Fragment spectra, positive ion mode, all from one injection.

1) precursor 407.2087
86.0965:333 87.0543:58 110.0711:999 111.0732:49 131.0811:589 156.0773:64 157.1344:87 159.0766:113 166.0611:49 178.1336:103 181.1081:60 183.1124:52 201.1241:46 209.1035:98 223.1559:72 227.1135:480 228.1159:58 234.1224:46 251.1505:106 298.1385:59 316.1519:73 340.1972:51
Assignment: Small ions: 159.0766 C6H11N2O3+, 131.0811 C5H11N2O2+, 110.0711 C5H8N3+, 86.0965 C5H12N+. Formula: undetermined. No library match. Retention 187 s.

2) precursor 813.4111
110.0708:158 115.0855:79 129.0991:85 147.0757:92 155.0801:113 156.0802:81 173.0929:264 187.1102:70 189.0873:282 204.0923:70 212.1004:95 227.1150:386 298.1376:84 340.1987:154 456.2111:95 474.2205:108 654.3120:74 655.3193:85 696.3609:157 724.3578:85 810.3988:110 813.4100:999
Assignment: Small ions: 156.0802 C11H10N+, 147.0757 C5H11N2O3+, 110.0708 C5H8N3+. Formula: undetermined. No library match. Retention 187 s.

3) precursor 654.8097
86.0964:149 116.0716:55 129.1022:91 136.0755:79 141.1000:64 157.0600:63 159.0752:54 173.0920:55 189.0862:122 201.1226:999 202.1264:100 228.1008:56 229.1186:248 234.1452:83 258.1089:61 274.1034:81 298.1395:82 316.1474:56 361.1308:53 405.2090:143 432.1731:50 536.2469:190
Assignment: Small ions: 173.0920 C7H13N2O3+, 157.0600 C6H9N2O3+, 136.0755 C8H10NO+, 129.1022 C6H13N2O+, 86.0964 C5H12N+. Formula: undetermined. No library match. Retention 192 s.

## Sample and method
Source: Acinonyx jubatus
MS platform: maXis
Run details: method: C18 positive ESI maXis; material: feces; health: healthy
Project: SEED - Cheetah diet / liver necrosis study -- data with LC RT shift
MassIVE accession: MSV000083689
